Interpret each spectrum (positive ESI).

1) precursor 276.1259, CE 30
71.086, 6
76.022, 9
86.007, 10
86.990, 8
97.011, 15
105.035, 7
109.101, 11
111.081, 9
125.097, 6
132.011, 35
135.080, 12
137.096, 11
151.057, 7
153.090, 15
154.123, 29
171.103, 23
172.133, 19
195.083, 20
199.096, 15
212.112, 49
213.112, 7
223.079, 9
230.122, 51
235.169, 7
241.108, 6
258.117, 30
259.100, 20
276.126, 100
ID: Mass differences fit NH3 to 259.100, H2O to 258.117, CH2O2 to 230.122, CH2O2 + H2O to 212.112. Small ions: 154.123 C9H16NO+, 137.096 C9H13O+, 125.097 C8H13O+, 111.081 C7H11O+, 109.101 C8H13+, 71.086 C5H11+. No confident formula. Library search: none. RT 9.0 min.

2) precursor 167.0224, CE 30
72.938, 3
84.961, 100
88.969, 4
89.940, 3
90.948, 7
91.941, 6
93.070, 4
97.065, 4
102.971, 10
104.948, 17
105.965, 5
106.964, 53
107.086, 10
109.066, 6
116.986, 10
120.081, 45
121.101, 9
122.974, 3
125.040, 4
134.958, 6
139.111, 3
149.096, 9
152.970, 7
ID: Reads as inorganic or metal-containing ion. (p = 0.80). RT 9.0 min.

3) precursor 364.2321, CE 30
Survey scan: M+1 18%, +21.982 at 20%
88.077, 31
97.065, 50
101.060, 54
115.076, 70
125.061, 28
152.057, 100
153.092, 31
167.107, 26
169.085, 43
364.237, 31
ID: Tentative composition C17H34NO7+. This ion alone may not settle the call. (p = 0.74). RT 9.0 min.
Peak formulas, by exact mass: m/z 97.065 C6H9O+ | m/z 101.060 C5H9O2+ | m/z 115.076 C6H11O2+ | m/z 125.061 C7H9O2+ | m/z 153.092 C9H13O2+ | m/z 167.107 C10H15O2+ | m/z 364.237 precursor

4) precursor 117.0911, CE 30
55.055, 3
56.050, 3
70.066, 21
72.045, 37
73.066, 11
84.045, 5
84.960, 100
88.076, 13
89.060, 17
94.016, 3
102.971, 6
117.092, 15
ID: Mass differences fit C2H4 to 89.060. Small ions: 89.060 C4H9O2+, 88.076 C4H10NO+, 72.045 C3H6NO+. Possible markers: 89.060 (polyethylene glycol unit). No confident formula. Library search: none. RT 9.0 min.

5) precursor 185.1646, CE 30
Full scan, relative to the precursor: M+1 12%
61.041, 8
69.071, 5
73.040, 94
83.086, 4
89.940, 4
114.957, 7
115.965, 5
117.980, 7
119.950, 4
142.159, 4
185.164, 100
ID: Tentative composition C10H21N2O+. (p = 0.59). RT 9.0 min.
Peak formulas, by exact mass: m/z 69.071 C5H9+ | m/z 73.040 C2H5N2O+ | m/z 83.086 C6H11+ | m/z 142.159 C9H20N+ | m/z 185.164 precursor

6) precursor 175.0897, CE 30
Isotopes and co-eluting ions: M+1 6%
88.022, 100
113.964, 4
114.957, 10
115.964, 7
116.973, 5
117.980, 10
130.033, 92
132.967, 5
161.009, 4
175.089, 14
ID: Ion C7H15N2OS+, likely [M+H]+ of C7H14N2OS; structure open. (p = 0.89). RT 9.0 min.
Ranked candidates for C7H14N2OS [M+H]+: N,N-dimethylmorpholine-4-carbothioamide, CN(C)C(=S)N1CCOCC1 (37%) | something else (63%)
Peak formulas, by exact mass: m/z 88.022 C3H6NS+ | m/z 130.033 C5H8NOS+ | m/z 175.089 precursor

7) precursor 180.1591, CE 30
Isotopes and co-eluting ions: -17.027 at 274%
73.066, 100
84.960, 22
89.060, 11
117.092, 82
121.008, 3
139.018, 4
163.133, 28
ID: [M+NH4]+ of C8H18O3, probably Diethylene glycol diethyl ether, CCOCCOCCOCC. Class: Organooxygen compounds. (p = 0.75). RT 9.0 min.
Ranked candidates for C8H18O3 [M+NH4]+: Diethylene glycol diethyl ether, CCOCCOCCOCC (75%) | something else (25%)
Peak formulas, by exact mass: m/z 73.066 C4H9O+ (*CCOCC) | m/z 89.060 C4H9O2+ (*OCCOCC) | m/z 117.092 C6H13O2+ (*CCOCCOCC) | m/z 163.133 C8H19O3+

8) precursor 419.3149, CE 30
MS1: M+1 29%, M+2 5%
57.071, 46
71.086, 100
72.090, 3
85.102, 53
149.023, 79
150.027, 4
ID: Small ions: 85.102 C6H13+, 71.086 C5H11+. No confident formula. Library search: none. RT 9.0 min.

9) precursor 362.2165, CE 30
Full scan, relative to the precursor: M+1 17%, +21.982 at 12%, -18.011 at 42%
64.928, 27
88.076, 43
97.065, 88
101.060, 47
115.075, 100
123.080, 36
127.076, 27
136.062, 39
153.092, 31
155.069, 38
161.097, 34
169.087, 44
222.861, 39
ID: Tentative composition C17H32NO7+. (p = 0.69). RT 9.0 min.
Ranked candidates for C17H28O7 [M+NH4]+: Monic acid A, CC(=CC(=O)O)CC1OCC(CC2OC2C(C)C(C)O)C(O)C1O (16%) | something else (84%)
Peak formulas, by exact mass: m/z 88.076 C4H10NO+ | m/z 97.065 C6H9O+ | m/z 101.060 C5H9O2+ | m/z 115.075 C6H11O2+ | m/z 123.080 C8H11O+ | m/z 127.076 C7H11O2+ | m/z 153.092 C9H13O2+ | m/z 161.097 C11H13O+ | m/z 169.087 C9H13O3+

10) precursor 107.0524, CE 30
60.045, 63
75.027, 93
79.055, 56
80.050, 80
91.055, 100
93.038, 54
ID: Ion C4H11OS+, likely [M+H]+ of C4H10OS; structure open. RT 9.0 min.

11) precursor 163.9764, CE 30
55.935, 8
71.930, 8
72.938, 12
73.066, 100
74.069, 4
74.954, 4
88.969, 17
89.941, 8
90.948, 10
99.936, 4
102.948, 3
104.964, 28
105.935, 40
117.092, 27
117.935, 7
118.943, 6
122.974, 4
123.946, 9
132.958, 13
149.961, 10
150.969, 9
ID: Reads as inorganic or metal-containing ion. (p = 0.80). RT 9.0 min.

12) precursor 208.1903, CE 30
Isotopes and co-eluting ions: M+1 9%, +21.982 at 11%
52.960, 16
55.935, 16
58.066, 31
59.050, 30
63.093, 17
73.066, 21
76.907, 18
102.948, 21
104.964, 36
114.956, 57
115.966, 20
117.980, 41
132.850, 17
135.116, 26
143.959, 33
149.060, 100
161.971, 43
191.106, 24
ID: Tentative composition C10H26NO3+. This ion alone may not settle the call. Some main peaks are unassigned, so the spectrum may be mixed. RT 9.0 min.

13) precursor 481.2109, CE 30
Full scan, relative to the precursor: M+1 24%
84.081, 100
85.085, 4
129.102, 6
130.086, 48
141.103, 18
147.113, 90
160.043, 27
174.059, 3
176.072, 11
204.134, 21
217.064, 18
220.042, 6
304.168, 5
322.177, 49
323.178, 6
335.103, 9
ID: [M+H]+ of C22H32N4O6S; a weak lead is penicilloyl polylysine, CC1(C)SC(C(NC(=O)Cc2ccccc2)C(=O)NCCCCC(N)C(=O)O)NC1C(=O)O or something close to it. Class: Carboxylic acids and derivatives. (p = 0.52). RT 9.0 min.
Ranked candidates for C22H32N4O6S [M+H]+: penicilloyl polylysine, CC1(C)SC(C(NC(=O)Cc2ccccc2)C(=O)NCCCCC(N)C(=O)O)NC1C(=O)O (35%) | something else (65%)
Peak formulas, by exact mass: m/z 84.081 C5H10N+ | m/z 129.102 C6H13N2O+ | m/z 130.086 C6H12NO2+ | m/z 141.103 C7H13N2O+ | m/z 147.113 C6H15N2O2+ | m/z 160.043 C6H10NO2S+ | m/z 176.072 C10H10NO2+ | m/z 322.177 C16H24N3O4+ | m/z 335.103 C11H19N4O6S+

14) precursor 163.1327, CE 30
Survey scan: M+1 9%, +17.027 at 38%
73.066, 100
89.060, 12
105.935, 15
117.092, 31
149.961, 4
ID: [M+H]+ of C8H18O3, probably Diethylene glycol diethyl ether, CCOCCOCCOCC. Class: Organooxygen compounds. (p = 0.75). RT 9.0 min.
Ranked candidates for C8H18O3 [M+H]+: Diethylene glycol diethyl ether, CCOCCOCCOCC (75%) | 3,3-diethoxybutan-2-ol, CCOC(C)(OCC)C(C)O (3%) | something else (22%)
Peak formulas, by exact mass: m/z 73.066 C4H9O+ (*CCOCC) | m/z 89.060 C4H9O2+ (*OCCOCC) | m/z 117.092 C6H13O2+

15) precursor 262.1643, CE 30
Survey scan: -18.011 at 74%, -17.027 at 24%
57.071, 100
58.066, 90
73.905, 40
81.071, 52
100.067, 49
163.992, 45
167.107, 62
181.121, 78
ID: Tentative composition C12H24NO5+. (p = 0.68). RT 9.0 min.
Ranked candidates for C12H20O5 [M+NH4]+: CCCC1OC(=O)C(O)CCC=CC(O)C1O (14%) | something else (86%)
Peak formulas, by exact mass: m/z 57.071 C4H9+ | m/z 58.066 C3H8N+ | m/z 81.071 C6H9+ | m/z 167.107 C10H15O2+

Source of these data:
Species: Homo sapiens
Acquired on: Agilent 6545 QTOF
Run details: material: breast cancer cells; genotype: control (empty vector); extract: 80% methanol; strain: MDA-MB-231; chromatography: Reversed phase; Agilent InfityLab Poroshell 120 SB-C18 (100 x 2.1mm, 2.7um)
Title: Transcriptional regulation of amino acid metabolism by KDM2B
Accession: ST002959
